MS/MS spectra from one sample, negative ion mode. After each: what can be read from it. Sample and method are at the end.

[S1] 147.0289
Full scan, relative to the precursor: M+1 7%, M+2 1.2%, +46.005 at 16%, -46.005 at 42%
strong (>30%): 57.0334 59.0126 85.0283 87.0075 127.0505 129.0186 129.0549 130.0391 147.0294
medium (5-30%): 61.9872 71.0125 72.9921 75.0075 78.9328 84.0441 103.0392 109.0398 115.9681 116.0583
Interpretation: Best ion formula, uncertain: C5H7O5-. This scan alone may not settle the call. Confidence 0.88. Retention 8.5 min. CE 30.
Assigned peaks: 57.0334 = C3H5O- (loss of C2H2O4) | 59.0126 = C2H3O2- (loss of C3H4O3) | 71.0125 = C3H3O2- (loss of C2H4O3) | 72.9921 = C2HO3- (loss of C3H6O2) | 75.0075 = C2H3O3- (loss of C3H4O2) | 85.0283 = C4H5O2- (loss of CH2O3) | 87.0075 = C3H3O3- (loss of C2H4O2) | 103.0392 = C4H7O3- (loss of CO2) | 129.0186 = C5H5O4- (loss of H2O) | 147.0294 = C5H7O5- precursor

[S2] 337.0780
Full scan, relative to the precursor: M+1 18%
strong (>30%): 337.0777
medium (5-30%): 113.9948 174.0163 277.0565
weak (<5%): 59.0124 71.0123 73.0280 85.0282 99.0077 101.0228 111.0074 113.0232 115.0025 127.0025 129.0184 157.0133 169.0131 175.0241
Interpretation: Composition C12H17O11-; not identified further. Class: Fatty Acyls. Confidence 1.00. Retention 8.5 min. CE 30.
Assigned peaks: 59.0124 = C2H3O2- | 71.0123 = C3H3O2- | 73.0280 = C3H5O2- | 85.0282 = C4H5O2- | 99.0077 = C4H3O3- | 101.0228 = C4H5O3- | 111.0074 = C5H3O3- | 113.0232 = C5H5O3- | 115.0025 = C4H3O4- | 127.0025 = C5H3O4- | 129.0184 = C5H5O4- | 157.0133 = C6H5O5- | 169.0131 = C7H5O5- | 175.0241 = C6H7O6- | 337.0777 = C12H17O11- precursor

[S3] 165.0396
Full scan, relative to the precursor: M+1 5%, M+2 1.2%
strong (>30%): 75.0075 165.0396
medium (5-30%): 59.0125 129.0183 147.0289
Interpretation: [M-H]- of C5H10O6, probably Xylonic acid, O=C(O)C(O)C(O)C(O)CO. Class: Organooxygen compounds. Confidence 0.79. Retention 8.5 min. CE 30.
Assigned peaks: 59.0125 = C2H3O2- acetate or sugar cross-ring ion | 75.0075 = C2H3O3- (loss of C3H6O3) | 129.0183 = C5H5O4- (loss of 2 H2O) | 147.0289 = C5H7O5- (loss of H2O) | 165.0396 = C5H9O6- precursor
Ranked candidates for C5H10O6 [M-H]-: Xylonic acid, O=C(O)C(O)C(O)C(O)CO: 0.79 | none of these: 0.21

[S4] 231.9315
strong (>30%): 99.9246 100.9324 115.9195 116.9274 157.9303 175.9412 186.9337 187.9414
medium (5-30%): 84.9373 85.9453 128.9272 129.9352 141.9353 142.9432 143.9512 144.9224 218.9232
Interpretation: Reads as inorganic or metal-containing ion. Confidence 0.80. Retention 8.5 min. CE 30.

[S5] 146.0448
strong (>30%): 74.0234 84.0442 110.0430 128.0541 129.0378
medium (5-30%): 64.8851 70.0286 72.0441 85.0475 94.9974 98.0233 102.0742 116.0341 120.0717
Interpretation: Composition C5H8NO4-; not identified further. The spectrum may be mixed. Retention 8.5 min. CE 30.

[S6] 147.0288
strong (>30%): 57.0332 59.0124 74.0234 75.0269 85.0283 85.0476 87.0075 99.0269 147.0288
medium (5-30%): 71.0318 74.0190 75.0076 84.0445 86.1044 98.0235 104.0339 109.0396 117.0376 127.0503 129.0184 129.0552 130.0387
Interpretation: Best ion formula, uncertain: C5H7O5-. The spectrum may be mixed. Retention 8.5 min. CE 30.

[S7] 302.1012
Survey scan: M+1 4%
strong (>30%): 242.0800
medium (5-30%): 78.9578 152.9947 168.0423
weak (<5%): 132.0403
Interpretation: Composition C9H21NO8P-; not identified further. Retention 8.5 min. CE 30.

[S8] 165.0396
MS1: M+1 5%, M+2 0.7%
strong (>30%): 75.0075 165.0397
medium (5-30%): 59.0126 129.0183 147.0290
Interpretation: [M-H]- of C5H10O6, probably Xylonic acid, O=C(O)C(O)C(O)C(O)CO. Confidence 0.78. Retention 8.5 min. CE 30.
Assigned peaks: 59.0126 = C2H3O2- acetate or sugar cross-ring ion | 75.0075 = C2H3O3- (loss of C3H6O3) | 129.0183 = C5H5O4- (loss of 2 H2O) | 147.0290 = C5H7O5- (loss of H2O) | 165.0397 = C5H9O6- precursor
Ranked candidates for C5H10O6 [M-H]-: Xylonic acid, O=C(O)C(O)C(O)C(O)CO: 0.78 | none of these: 0.22

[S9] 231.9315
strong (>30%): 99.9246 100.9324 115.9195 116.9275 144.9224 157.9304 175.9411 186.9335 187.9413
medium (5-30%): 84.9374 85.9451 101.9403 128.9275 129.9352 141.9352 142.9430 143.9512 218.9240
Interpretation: Reads as inorganic or metal-containing ion. Confidence 0.80. Retention 8.5 min. CE 30.

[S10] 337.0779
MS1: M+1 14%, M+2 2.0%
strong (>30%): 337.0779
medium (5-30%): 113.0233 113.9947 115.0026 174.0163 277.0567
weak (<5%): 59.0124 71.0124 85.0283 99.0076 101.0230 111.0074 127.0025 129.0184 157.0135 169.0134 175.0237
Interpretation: Tentative formulas, best first: C13H13N4O7- 0.45. Precursor loses C6H12O6 to 157.0135. Small ions: 127.0025 C5H3O4-, 115.0026 C4H3O4-, 113.0233 C5H5O3-, 71.0124 C3H3O2-, 59.0124 C2H3O2-. Retention 8.6 min. CE 30.

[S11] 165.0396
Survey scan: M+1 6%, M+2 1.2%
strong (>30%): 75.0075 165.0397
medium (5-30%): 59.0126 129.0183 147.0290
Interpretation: [M-H]- of C5H10O6, probably Xylonic acid, O=C(O)C(O)C(O)C(O)CO. Confidence 0.79. Retention 8.6 min. CE 30.
Assigned peaks: 59.0126 = C2H3O2- acetate or sugar cross-ring ion | 75.0075 = C2H3O3- (loss of C3H6O3) | 129.0183 = C5H5O4- (loss of 2 H2O) | 147.0290 = C5H7O5- (loss of H2O) | 165.0397 = C5H9O6- precursor
Ranked candidates for C5H10O6 [M-H]-: Xylonic acid, O=C(O)C(O)C(O)C(O)CO: 0.79 | none of these: 0.21

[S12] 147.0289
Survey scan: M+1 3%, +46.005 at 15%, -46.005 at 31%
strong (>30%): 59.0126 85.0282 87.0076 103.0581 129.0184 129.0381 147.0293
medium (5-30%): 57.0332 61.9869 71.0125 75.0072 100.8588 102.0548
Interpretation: Composition C5H7O5-; not identified further. This scan alone may not settle the call. Confidence 0.95. Retention 8.6 min. CE 30.
Assigned peaks: 57.0332 = C3H5O- (loss of C2H2O4) | 59.0126 = C2H3O2- (loss of C3H4O3) | 71.0125 = C3H3O2- (loss of C2H4O3) | 75.0072 = C2H3O3- (loss of C3H4O2) | 85.0282 = C4H5O2- (loss of CH2O3) | 87.0076 = C3H3O3- (loss of C2H4O2) | 129.0184 = C5H5O4- (loss of H2O) | 147.0293 = C5H7O5- precursor

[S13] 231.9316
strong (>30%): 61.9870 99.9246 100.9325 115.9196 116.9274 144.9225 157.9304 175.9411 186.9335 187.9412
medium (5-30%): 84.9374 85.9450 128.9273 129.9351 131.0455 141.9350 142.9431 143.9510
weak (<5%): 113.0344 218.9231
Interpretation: Reads as inorganic or metal-containing ion. Confidence 0.80. Retention 8.6 min. CE 30.

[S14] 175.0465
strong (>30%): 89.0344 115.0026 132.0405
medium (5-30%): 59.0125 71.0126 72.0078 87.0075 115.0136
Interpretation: [M-H]- of C4H8N4O4, probably Allantoic acid, NC(=O)NC(NC(N)=O)C(=O)O. Class: Carboxylic acids and derivatives. Confidence 0.88. Retention 8.6 min. CE 30.
Assigned peaks: 59.0125 = C2H3O2- acetate or sugar cross-ring ion | 72.0078 = C2H2NO2- | 89.0344 = C2H5N2O2- (loss of C2H2N2O2) | 115.0136 = C3H3N2O3- (loss of CH4N2O) | 132.0405 = C3H6N3O3- (loss of HNCO)
Ranked candidates for C4H8N4O4 [M-H]-: Allantoic acid, NC(=O)NC(NC(N)=O)C(=O)O: 0.88 | none of these: 0.12

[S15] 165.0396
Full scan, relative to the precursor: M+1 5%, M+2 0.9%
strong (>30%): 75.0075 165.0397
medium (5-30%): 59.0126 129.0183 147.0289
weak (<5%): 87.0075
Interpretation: [M-H]- of C5H10O6, probably Xylonic acid, O=C(O)C(O)C(O)C(O)CO. Class: Organooxygen compounds. Confidence 0.79. Retention 8.6 min. CE 30.
Assigned peaks: 59.0126 = C2H3O2- acetate or sugar cross-ring ion | 75.0075 = C2H3O3- (loss of C3H6O3) | 87.0075 = C3H3O3- (loss of C2H6O3) | 129.0183 = C5H5O4- (loss of 2 H2O) | 147.0289 = C5H7O5- (loss of H2O) | 165.0397 = C5H9O6- precursor
Ranked candidates for C5H10O6 [M-H]-: Xylonic acid, O=C(O)C(O)C(O)C(O)CO: 0.79 | none of these: 0.21

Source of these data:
Sample origin: Arabidopsis thaliana
Acquired on: Thermo Q Exactive HF hybrid Orbitrap
Material: plant tissue
Method: HILIC amide, negative mode
Project: Arabidopsis Nit1 knockout metabolomics
